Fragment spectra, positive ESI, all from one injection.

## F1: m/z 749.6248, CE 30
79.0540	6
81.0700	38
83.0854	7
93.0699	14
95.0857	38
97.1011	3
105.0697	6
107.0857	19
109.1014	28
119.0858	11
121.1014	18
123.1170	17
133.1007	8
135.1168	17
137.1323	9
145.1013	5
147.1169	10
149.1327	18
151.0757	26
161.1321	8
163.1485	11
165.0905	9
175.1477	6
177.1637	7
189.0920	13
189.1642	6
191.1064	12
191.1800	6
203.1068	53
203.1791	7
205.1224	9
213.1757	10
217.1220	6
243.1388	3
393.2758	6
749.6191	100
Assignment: Tentative formulas, best first: C53H81O2+ (score 0.79, explains 88%); C41H85N2O9+ (score 0.13, explains 88%). If right, neutral C53H80O2, [M+H]+. Assuming C53H81O2+: peaks explained: 243.1388 C16H19O2+, 217.1220 C14H17O2+, 205.1224 C13H17O2+, 203.1791 C15H23+, 203.1068 C13H15O2+, 191.1800 C14H23+, 191.1064 C12H15O2+, 189.1642 C14H21+, 189.0920 C12H13O2+, 177.1637 C13H21+, 175.1477 C13H19+, 165.0905 C10H13O2+, 163.1485 C12H19+, 161.1321 C12H17+, 151.0757 C9H11O2+, 149.1327 C11H17+, 147.1169 C11H15+, 145.1013 C11H13+, 137.1323 C10H17+, 135.1168 C10H15+, 133.1007 C10H13+, 123.1170 C9H15+, 119.0858 C9H11+, 109.1014 C8H13+, 107.0857 C8H11+, 105.0697 C8H9+, 97.1011 C7H13+, 95.0857 C7H11+, 93.0699 C7H9+, 83.0854 C6H11+, 81.0700 C6H9+, 79.0540 C6H7+. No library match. Retention 8.0 min.

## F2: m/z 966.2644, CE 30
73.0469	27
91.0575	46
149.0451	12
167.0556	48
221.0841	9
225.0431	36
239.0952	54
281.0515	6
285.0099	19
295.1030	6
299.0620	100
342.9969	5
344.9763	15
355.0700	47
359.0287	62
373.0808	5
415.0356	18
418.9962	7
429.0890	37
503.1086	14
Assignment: Likely siloxane background ion. Estimated probability 0.95. Retention 8.2 min.

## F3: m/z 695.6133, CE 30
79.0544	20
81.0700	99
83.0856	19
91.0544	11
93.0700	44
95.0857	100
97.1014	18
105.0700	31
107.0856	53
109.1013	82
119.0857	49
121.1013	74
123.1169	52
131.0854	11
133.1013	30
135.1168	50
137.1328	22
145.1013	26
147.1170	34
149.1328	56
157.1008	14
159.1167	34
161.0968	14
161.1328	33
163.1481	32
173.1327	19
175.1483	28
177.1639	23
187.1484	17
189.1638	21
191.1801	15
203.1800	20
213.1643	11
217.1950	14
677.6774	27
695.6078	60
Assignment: Tentative formulas, best first: C50H79O+ (score 0.76, explains 96%); C42H83N2O3S+ (score 0.09, explains 96%). If right, neutral C50H78O, [M+H]+. Assuming C50H79O+: peaks explained: 217.1950 C16H25+, 213.1643 C16H21+, 203.1800 C15H23+, 191.1801 C14H23+, 189.1638 C14H21+, 187.1484 C14H19+, 177.1639 C13H21+, 175.1483 C13H19+, 173.1327 C13H17+, 163.1481 C12H19+, 161.1328 C12H17+, 161.0968 C11H13O+, 159.1167 C12H15+, 157.1008 C12H13+, 149.1328 C11H17+, 147.1170 C11H15+, 145.1013 C11H13+, 137.1328 C10H17+, 135.1168 C10H15+, 133.1013 C10H13+, 131.0854 C10H11+, 123.1169 C9H15+, 119.0857 C9H11+, 109.1013 C8H13+, 107.0856 C8H11+, 105.0700 C8H9+, 97.1014 C7H13+, 95.0857 C7H11+, 93.0700 C7H9+, 91.0544 C7H7+, 83.0856 C6H11+, 81.0700 C6H9+, 79.0544 C6H7+. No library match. Retention 8.3 min.

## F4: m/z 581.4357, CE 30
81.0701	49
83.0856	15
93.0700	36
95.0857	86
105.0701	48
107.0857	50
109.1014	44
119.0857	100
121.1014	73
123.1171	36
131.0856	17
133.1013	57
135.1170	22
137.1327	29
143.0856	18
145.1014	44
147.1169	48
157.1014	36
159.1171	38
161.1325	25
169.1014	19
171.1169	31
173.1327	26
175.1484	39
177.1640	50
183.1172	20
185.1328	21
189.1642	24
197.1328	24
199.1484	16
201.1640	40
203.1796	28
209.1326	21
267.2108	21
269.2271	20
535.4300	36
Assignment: Ion C41H57O2+, likely [M+H]+ of C41H56O2; structure open. Estimated probability 0.72. Retention 8.3 min.
Annotated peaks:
- 81.0701 = C6H9+
- 83.0856 = C6H11+
- 93.0700 = C7H9+
- 95.0857 = C7H11+
- 105.0701 = C8H9+
- 107.0857 = C8H11+
- 109.1014 = C8H13+
- 119.0857 = C9H11+
- 123.1171 = C9H15+
- 131.0856 = C10H11+
- 133.1013 = C10H13+
- 135.1170 = C10H15+
- 137.1327 = C10H17+
- 143.0856 = C11H11+
- 145.1014 = C11H13+
- 147.1169 = C11H15+
- 157.1014 = C12H13+
- 159.1171 = C12H15+
- 161.1325 = C12H17+
- 169.1014 = C13H13+
- 171.1169 = C13H15+
- 173.1327 = C13H17+
- 175.1484 = C13H19+
- 177.1640 = C13H21+
- 183.1172 = C14H15+
- 185.1328 = C14H17+
- 189.1642 = C14H21+
- 197.1328 = C15H17+
- 199.1484 = C15H19+
- 201.1640 = C15H21+
- 203.1796 = C15H23+
- 209.1326 = C16H17+
- 267.2108 = C20H27+
- 269.2271 = C20H29+
- 535.4300 = C40H55+

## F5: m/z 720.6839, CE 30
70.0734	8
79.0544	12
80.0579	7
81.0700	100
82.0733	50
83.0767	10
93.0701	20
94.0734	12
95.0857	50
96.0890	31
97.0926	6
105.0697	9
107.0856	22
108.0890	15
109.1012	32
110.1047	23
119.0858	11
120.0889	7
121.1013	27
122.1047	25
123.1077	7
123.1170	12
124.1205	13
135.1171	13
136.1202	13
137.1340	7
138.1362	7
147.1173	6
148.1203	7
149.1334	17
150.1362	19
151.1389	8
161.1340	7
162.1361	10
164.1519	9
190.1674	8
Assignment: Small ions: 147.1173 C11H15+, 135.1171 C10H15+, 123.1170 C9H15+, 119.0858 C9H11+, 109.1012 C8H13+, 107.0856 C8H11+, 105.0697 C8H9+, 95.0857 C7H11+, 93.0701 C7H9+, 81.0700 C6H9+, 79.0544 C6H7+. No formula scored well. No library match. Retention 8.3 min.

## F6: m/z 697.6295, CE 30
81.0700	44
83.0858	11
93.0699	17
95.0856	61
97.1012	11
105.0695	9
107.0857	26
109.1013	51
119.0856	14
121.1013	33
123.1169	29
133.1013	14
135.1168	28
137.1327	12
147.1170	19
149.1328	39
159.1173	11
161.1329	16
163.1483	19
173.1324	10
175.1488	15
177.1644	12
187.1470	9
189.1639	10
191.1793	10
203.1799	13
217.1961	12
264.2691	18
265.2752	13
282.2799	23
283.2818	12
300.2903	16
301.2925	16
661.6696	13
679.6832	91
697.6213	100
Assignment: Small ions: 173.1324 C13H17+, 163.1483 C12H19+, 161.1329 C12H17+, 159.1173 C12H15+, 149.1328 C11H17+, 147.1170 C11H15+, 137.1327 C10H17+, 135.1168 C10H15+, 133.1013 C10H13+, 123.1169 C9H15+, 119.0856 C9H11+, 109.1013 C8H13+, 107.0857 C8H11+, 97.1012 C7H13+, 95.0856 C7H11+, 93.0699 C7H9+, 83.0858 C6H11+, 81.0700 C6H9+. No formula scored well. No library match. Retention 8.5 min.

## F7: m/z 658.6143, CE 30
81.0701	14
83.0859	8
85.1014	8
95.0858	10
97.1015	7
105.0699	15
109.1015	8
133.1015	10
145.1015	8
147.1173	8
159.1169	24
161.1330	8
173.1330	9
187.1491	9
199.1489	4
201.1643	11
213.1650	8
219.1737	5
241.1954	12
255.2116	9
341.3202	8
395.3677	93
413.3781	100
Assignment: Tentative formulas, best first: C43H80NO3+ (score 0.82, explains 80%). Assuming C43H80NO3+: fragments: 413.3781 C29H49O+, 341.3202 C25H41+, 255.2116 C19H27+, 241.1954 C18H25+, 219.1737 C15H23O+, 213.1650 C16H21+, 201.1643 C15H21+, 199.1489 C15H19+, 187.1491 C14H19+, 173.1330 C13H17+, 161.1330 C12H17+, 159.1169 C12H15+, 147.1173 C11H15+, 145.1015 C11H13+, 133.1015 C10H13+, 109.1015 C8H13+, 105.0699 C8H9+, 97.1015 C7H13+, 95.0858 C7H11+, 85.1014 C6H13+, 83.0859 C6H11+, 81.0701 C6H9+. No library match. Retention 8.5 min.

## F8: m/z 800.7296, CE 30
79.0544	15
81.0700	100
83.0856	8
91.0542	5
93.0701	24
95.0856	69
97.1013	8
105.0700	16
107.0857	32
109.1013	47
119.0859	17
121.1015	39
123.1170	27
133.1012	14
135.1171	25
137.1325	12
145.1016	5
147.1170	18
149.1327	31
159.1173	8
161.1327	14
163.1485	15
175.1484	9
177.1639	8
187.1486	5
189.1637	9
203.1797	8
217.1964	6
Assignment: Tentative composition C55H94NO2+. Estimated probability 0.50. Retention 8.6 min.
Annotated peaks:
- 79.0544 = C6H7+
- 81.0700 = C6H9+
- 83.0856 = C6H11+
- 91.0542 = C7H7+
- 93.0701 = C7H9+
- 95.0856 = C7H11+
- 97.1013 = C7H13+
- 105.0700 = C8H9+
- 107.0857 = C8H11+
- 109.1013 = C8H13+
- 119.0859 = C9H11+
- 123.1170 = C9H15+
- 133.1012 = C10H13+
- 135.1171 = C10H15+
- 137.1325 = C10H17+
- 145.1016 = C11H13+
- 147.1170 = C11H15+
- 149.1327 = C11H17+
- 159.1173 = C12H15+
- 161.1327 = C12H17+
- 163.1485 = C12H19+
- 175.1484 = C13H19+
- 177.1639 = C13H21+
- 187.1486 = C14H19+
- 189.1637 = C14H21+
- 203.1797 = C15H23+
- 217.1964 = C16H25+

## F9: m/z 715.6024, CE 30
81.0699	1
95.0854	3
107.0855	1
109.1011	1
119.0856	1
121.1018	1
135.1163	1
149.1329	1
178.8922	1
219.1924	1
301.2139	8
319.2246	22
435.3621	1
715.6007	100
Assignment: Ion C47H80NaO3+, likely [M+Na]+ of C47H80O3; structure open. Another ion of the same compound would help confirm this. Estimated probability 0.88. Retention 8.6 min.
Annotated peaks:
- 81.0699 = C6H9+
- 95.0854 = C7H11+
- 107.0855 = C8H11+
- 109.1011 = C8H13+
- 119.0856 = C9H11+
- 135.1163 = C10H15+
- 149.1329 = C11H17+
- 301.2139 = C18H30NaO2+
- 319.2246 = C18H32NaO3+
- 435.3621 = C31H47O+
- 715.6007 = precursor

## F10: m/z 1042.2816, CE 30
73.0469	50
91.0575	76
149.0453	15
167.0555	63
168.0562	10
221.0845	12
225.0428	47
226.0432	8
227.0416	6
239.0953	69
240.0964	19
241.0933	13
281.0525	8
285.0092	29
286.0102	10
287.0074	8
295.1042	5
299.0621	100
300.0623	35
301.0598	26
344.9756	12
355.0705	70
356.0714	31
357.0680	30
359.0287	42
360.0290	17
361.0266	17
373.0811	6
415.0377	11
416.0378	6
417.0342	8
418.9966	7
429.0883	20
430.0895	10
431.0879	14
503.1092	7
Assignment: Likely siloxane background ion. Estimated probability 0.95. Retention 8.7 min.

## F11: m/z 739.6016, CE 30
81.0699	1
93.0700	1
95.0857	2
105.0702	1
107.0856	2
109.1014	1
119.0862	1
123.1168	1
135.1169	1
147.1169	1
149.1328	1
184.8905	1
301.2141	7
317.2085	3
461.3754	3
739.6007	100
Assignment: Ion C49H80NaO3+, likely [M+Na]+ of C49H80O3; structure open. Another ion of the same compound would help confirm this. Estimated probability 0.90. Retention 8.7 min.
Annotated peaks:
- 81.0699 = C6H9+
- 93.0700 = C7H9+
- 95.0857 = C7H11+
- 105.0702 = C8H9+
- 107.0856 = C8H11+
- 109.1014 = C8H13+
- 119.0862 = C9H11+
- 123.1168 = C9H15+
- 135.1169 = C10H15+
- 147.1169 = C11H15+
- 149.1328 = C11H17+
- 301.2141 = C18H30NaO2+
- 317.2085 = C18H30NaO3+
- 461.3754 = C31H50NaO+
- 739.6007 = precursor

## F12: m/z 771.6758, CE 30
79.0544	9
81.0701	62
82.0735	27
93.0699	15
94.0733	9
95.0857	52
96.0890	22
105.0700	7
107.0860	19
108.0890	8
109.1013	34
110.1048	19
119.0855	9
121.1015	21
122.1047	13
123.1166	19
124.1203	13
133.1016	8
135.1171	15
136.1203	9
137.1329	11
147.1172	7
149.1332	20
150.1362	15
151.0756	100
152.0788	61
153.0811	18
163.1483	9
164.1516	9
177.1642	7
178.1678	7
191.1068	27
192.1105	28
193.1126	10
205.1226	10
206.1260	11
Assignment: Small ions: 163.1483 C12H19+, 151.0756 C9H11O2+, 147.1172 C11H15+, 137.1329 C10H17+, 135.1171 C10H15+, 133.1016 C10H13+, 123.1166 C9H15+, 119.0855 C9H11+, 109.1013 C8H13+, 107.0860 C8H11+, 105.0700 C8H9+, 95.0857 C7H11+, 93.0699 C7H9+, 81.0701 C6H9+, 79.0544 C6H7+. No formula scored well. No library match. Retention 8.7 min.

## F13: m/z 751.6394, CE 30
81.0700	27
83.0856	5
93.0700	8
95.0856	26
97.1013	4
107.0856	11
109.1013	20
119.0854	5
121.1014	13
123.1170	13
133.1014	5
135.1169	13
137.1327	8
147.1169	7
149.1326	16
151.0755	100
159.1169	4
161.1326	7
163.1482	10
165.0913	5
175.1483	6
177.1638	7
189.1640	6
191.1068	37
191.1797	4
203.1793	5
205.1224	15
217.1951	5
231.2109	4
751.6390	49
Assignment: Tentative composition C53H83O2+. Estimated probability 0.76. Retention 8.7 min.
Possible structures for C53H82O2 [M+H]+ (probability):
- plastochromanol 8, CC(C)=CCCC(C)=CCCC(C)=CCCC(C)=CCCC(C)=CCCC(C)=CCCC(C)=CCCC(C)=CCCC1(C)CCc2cc(O)c(C)c(C)c2O1 0.08
- plastoquinol-9, CC(C)=CCCC(C)=CCCC(C)=CCCC(C)=CCCC(C)=CCCC(C)=CCCC(C)=CCCC(C)=CCCC(C)=CCc1cc(O)c(C)c(C)c1O 0.08
- not listed 0.84
Annotated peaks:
- 81.0700 = C6H9+
- 83.0856 = C6H11+
- 93.0700 = C7H9+
- 95.0856 = C7H11+
- 97.1013 = C7H13+
- 107.0856 = C8H11+
- 109.1013 = C8H13+
- 119.0854 = C9H11+
- 123.1170 = C9H15+
- 133.1014 = C10H13+
- 135.1169 = C10H15+
- 137.1327 = C10H17+
- 147.1169 = C11H15+
- 149.1326 = C11H17+
- 151.0755 = C9H11O2+
- 159.1169 = C12H15+
- 161.1326 = C12H17+
- 163.1482 = C12H19+
- 165.0913 = C10H13O2+
- 175.1483 = C13H19+
- 177.1638 = C13H21+
- 189.1640 = C14H21+
- 191.1068 = C12H15O2+
- 191.1797 = C14H23+
- 203.1793 = C15H23+
- 205.1224 = C13H17O2+
- 217.1951 = C16H25+
- 231.2109 = C17H27+
- 751.6390 = precursor

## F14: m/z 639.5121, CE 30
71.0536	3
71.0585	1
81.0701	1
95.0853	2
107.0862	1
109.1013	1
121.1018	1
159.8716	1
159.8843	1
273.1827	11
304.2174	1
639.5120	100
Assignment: Small ions: 109.1013 C8H13+, 95.0853 C7H11+, 81.0701 C6H9+. No formula scored well. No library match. Retention 8.8 min.

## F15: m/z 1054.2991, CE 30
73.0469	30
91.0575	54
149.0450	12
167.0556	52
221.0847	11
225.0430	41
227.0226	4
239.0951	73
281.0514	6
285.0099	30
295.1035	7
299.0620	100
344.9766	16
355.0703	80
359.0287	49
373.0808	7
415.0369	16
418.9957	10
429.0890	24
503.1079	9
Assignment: Likely siloxane background ion. Estimated probability 0.95. Retention 8.8 min.

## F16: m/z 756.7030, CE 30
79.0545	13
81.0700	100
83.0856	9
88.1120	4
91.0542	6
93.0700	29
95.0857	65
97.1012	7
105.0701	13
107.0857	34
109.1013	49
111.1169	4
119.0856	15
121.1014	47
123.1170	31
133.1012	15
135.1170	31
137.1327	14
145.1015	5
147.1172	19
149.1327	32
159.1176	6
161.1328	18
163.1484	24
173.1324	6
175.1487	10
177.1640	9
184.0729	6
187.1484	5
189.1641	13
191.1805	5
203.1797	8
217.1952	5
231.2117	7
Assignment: Tentative formulas, best first: C53H90NO+ (score 0.88, explains 100%). If right, neutral C53H86O, [M+NH4]+. Assuming C53H90NO+: assigned ions: 231.2117 C17H27+, 217.1952 C16H25+, 203.1797 C15H23+, 191.1805 C14H23+, 189.1641 C14H21+, 187.1484 C14H19+, 177.1640 C13H21+, 175.1487 C13H19+, 173.1324 C13H17+, 163.1484 C12H19+, 161.1328 C12H17+, 159.1176 C12H15+, 149.1327 C11H17+, 147.1172 C11H15+, 145.1015 C11H13+, 137.1327 C10H17+, 135.1170 C10H15+, 133.1012 C10H13+, 123.1170 C9H15+, 119.0856 C9H11+, 111.1169 C8H15+, 109.1013 C8H13+, 107.0857 C8H11+, 105.0701 C8H9+, 97.1012 C7H13+, 95.0857 C7H11+, 93.0700 C7H9+, 91.0542 C7H7+, 83.0856 C6H11+, 81.0700 C6H9+, 79.0545 C6H7+. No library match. Retention 9.1 min.

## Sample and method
Species: Arabidopsis thaliana
Mass spectrometer: Thermo Q Exactive HF hybrid Orbitrap
Sample: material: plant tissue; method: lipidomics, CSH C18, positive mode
Data set: Arabidopsis Nit1 knockout metabolomics
